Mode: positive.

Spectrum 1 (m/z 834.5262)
strong (>30%): 184.073
medium (5-30%): 86.096 [C5H12N+] 125.000 651.460 775.452 [C41H69NaO10P+] 834.520 [precursor]
weak (<5%): 146.981 [C2H5NaO4P+] 185.076
What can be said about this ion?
Tentative composition C44H78NNaO10P+. This ion alone may not settle the call. (p = 0.82). Retention time: 7.5 min.

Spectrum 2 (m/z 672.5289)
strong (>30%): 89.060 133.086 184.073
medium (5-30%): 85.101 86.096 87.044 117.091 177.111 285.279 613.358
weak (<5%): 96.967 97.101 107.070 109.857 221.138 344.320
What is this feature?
Fragments with one fitting formula: 133.086 C6H13O3+, 117.091 C6H13O2+, 89.060 C4H9O2+, 87.044 C4H7O2+, 86.096 C5H12N+, 85.101 C6H13+. Retention time: 6.7 min.

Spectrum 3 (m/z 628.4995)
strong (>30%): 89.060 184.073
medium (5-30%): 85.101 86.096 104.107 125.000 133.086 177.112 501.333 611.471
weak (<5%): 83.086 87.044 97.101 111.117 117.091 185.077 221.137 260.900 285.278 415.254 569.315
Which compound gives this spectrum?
Fragments with one fitting formula: 133.086 C6H13O3+, 104.107 C5H14NO+, 89.060 C4H9O2+, 86.096 C5H12N+, 85.101 C6H13+. Retention time: 6.7 min.

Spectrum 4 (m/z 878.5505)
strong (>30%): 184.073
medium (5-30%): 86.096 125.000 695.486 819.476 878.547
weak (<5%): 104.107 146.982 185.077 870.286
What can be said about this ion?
Neutral losses: C3H9N to 819.476. Fragments with one fitting formula: 86.096 C5H12N+. Retention time: 6.8 min.

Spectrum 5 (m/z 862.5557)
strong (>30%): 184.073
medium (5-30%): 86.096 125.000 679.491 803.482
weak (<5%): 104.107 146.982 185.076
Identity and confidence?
Neutral losses: C3H9N to 803.482. Fragments with one fitting formula: 86.096 C5H12N+. Retention time: 7.4 min.

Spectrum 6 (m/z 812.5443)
strong (>30%): 184.073
medium (5-30%): 86.096 [C5H12N+] 125.000 [C2H6O4P+] 629.473 753.463 812.540 [precursor]
weak (<5%): 146.982
Identity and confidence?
C44H79NO10P+; most likely C44H78NO10P as [M+H]+. No structure assigned. Likely class: Glycerophospholipids. (p = 0.71). Retention time: 7.7 min.

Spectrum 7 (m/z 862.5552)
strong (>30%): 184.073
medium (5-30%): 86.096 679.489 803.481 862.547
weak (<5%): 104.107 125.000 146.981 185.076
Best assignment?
Neutral losses: C3H9N to 803.481. Fragments with one fitting formula: 86.096 C5H12N+. Retention time: 7.6 min.

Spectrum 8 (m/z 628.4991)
strong (>30%): 89.060 [C4H9O2+] 133.086 [C6H13O3+]
medium (5-30%): 87.044 [C4H7O2+] 177.112 [C8H17O4+] 184.073 415.254 [C18H39O10+]
weak (<5%): 115.056 131.070 159.083 221.138 327.201 371.230 628.500 [precursor]
Which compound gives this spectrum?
[M+NH4]+ of C32H66O10; a weak lead is CCCCCCCCCCCCCCOCCOCCOCCOCCOCCOCCOCCOCCOCCO or something close to it. Likely class: Organooxygen compounds. (p = 0.65). Retention time: 6.6 min.
Structure candidates for C32H66O10 [M+NH4]+, most likely first: CCCCCCCCCCCCCCOCCOCCOCCOCCOCCOCCOCCOCCOCCO, p=0.65; none of these, p=0.35

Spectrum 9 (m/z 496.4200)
strong (>30%): 89.060 133.086
medium (5-30%): 85.101 [C6H13+] 177.112 283.175 [C12H27O7+] 285.279 479.394 [C26H55O7+]
weak (<5%): 83.086 [C6H11+] 97.101 [C7H13+] 104.107 117.091 184.073 195.123 221.140 329.305
What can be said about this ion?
[M+NH4]+ of C26H54O7; a weak lead is 3,6,9,12,15,18-Hexaoxadotriacontan-1-ol, CCCCCCCCCCCCCCOCCOCCOCCOCCOCCOCCO or something close to it. Likely class: Organooxygen compounds. (p = 0.59). Retention time: 6.9 min.
Structure candidates for C26H54O7 [M+NH4]+, most likely first: 3,6,9,12,15,18-Hexaoxadotriacontan-1-ol, CCCCCCCCCCCCCCOCCOCCOCCOCCOCCOCCO, p=0.59; none of these, p=0.41

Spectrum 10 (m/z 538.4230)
strong (>30%): 104.107 [C5H14NO+]
medium (5-30%): 86.096 [C5H12N+] 125.000 [C2H6O4P+] 184.073 538.423 [precursor]
What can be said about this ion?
C28H61NO6P+; most likely C28H60NO6P as [M+H]+. No structure assigned. Likely class: Glycerophospholipids. (p = 0.88). Retention time: 6.8 min.

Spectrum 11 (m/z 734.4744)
strong (>30%): 551.406 675.400 [C36H61NaO8P+]
medium (5-30%): 86.096 [C5H12N+] 146.981 [C2H5NaO4P+] 184.073 734.468 [precursor]
weak (<5%): 97.101
Best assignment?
C39H70NNaO8P+; most likely C39H70NO8P as [M+Na]+. No structure assigned. Likely class: Glycerophospholipids. (p = 0.86). Retention time: 6.9 min.

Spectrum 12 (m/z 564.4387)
strong (>30%): 104.107 [C5H14NO+]
medium (5-30%): 86.096 [C5H12N+] 125.000 [C2H6O4P+] 184.073 564.439 [precursor]
Identity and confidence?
C30H63NO6P+; most likely C30H62NO6P as [M+H]+. No structure assigned. Likely class: Glycerophospholipids. (p = 0.94). Retention time: 6.9 min.

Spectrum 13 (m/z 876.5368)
strong (>30%): 184.073
medium (5-30%): 86.096 [C5H12N+] 693.468 817.463 [C43H71NaO11P+]
weak (<5%): 125.000 146.982 876.537 [precursor]
Identity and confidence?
Tentative composition C46H80NNaO11P+. This ion alone may not settle the call. (p = 0.64). Retention time: 6.9 min.

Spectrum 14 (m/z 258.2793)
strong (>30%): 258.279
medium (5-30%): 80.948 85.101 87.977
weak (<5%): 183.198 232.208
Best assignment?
Tentative composition C16H36NO+. Retention time: 7.4 min.

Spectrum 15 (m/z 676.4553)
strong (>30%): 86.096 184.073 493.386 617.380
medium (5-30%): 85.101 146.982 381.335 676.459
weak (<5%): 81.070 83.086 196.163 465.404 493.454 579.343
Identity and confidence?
Neutral losses: C3H9N to 617.380. Fragments with one fitting formula: 86.096 C5H12N+, 85.101 C6H13+. Retention time: 6.8 min.

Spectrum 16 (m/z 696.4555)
strong (>30%): 86.097 [C5H12N+] 146.982 [C2H5NaO4P+] 184.073 513.392 637.384 [C33H59NaO8P+]
medium (5-30%): 124.999 696.450 [precursor]
weak (<5%): 283.150
Identity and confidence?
Tentative composition C36H68NNaO8P+. This ion alone may not settle the call. (p = 0.63). Retention time: 7.0 min.

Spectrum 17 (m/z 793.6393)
strong (>30%): 81.019 [CH5O4+] 184.073 221.175 [C11H25O4+] 250.178
medium (5-30%): 86.096 [C5H12N+] 94.026 124.999 [C2H6O4P+] 150.089 164.105 178.120 185.077 192.136 206.152 220.167 236.163 266.173 362.303
weak (<5%): 122.058 350.254 610.455 683.542 734.443
What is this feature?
Tentative composition C43H90N2O8P+. This ion alone may not settle the call. (p = 0.52). Retention time: 7.7 min.

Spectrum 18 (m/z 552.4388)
strong (>30%): 104.107 [C5H14NO+]
medium (5-30%): 86.096 [C5H12N+] 125.000 [C2H6O4P+] 184.073 552.438 [precursor]
Annotation?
A weak lead: LPC O-21:0, C29H62NO6P, [M+H]+. (p = 0.69). Retention time: 7.4 min.

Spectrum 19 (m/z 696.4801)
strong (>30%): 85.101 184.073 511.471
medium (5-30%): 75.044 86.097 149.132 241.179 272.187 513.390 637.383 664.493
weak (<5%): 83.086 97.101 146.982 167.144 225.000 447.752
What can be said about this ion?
Fragments with one fitting formula: 149.132 C11H17+, 86.097 C5H12N+, 85.101 C6H13+, 75.044 C3H7O2+. Retention time: 7.2 min.

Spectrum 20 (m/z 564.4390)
strong (>30%): 104.107 [C5H14NO+]
medium (5-30%): 86.096 [C5H12N+] 125.000 [C2H6O4P+] 184.073 564.438 [precursor]
What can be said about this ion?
C30H63NO6P+; most likely C30H62NO6P as [M+H]+. No structure assigned. (p = 0.94). Retention time: 7.0 min.

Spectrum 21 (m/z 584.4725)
strong (>30%): 89.060 [C4H9O2+] 133.086 [C6H13O3+]
medium (5-30%): 85.101 [C6H13+] 87.044 [C4H7O2+] 117.091 [C6H13O2+] 177.112 [C8H17O4+] 285.279 [C18H37O2+] 567.448 [C30H63O9+]
weak (<5%): 83.086 97.101 [C7H13+] 99.117 107.070 111.117 184.073 221.138 241.252 283.175 327.201 329.304 371.227 [C16H35O9+] 584.467 [precursor]
Which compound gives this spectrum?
[M+NH4]+ of C30H62O9; a weak lead is CCCCCCCCCCCCCCOCCOCCOCCOCCOCCOCCOCCOCCO or something close to it. Likely class: Organooxygen compounds. (p = 0.65). Retention time: 6.8 min.
Structure candidates for C30H62O9 [M+NH4]+, most likely first: CCCCCCCCCCCCCCOCCOCCOCCOCCOCCOCCOCCOCCO, p=0.65; none of these, p=0.35

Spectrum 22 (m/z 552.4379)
strong (>30%): 104.107 [C5H14NO+]
medium (5-30%): 86.097 [C5H12N+] 125.000 [C2H6O4P+] 184.073 552.439 [precursor]
Annotation?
A weak lead: LPC O-21:0, C29H62NO6P, [M+H]+. (p = 0.69). Retention time: 7.5 min.

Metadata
Species: Tunicata
MS platform: 6545 Q-TOF LC/MS
Preparation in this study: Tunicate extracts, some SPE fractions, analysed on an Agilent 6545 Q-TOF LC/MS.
Method: Agilent 6545 Q-TOF LC/MS
Material: tunicate
Project: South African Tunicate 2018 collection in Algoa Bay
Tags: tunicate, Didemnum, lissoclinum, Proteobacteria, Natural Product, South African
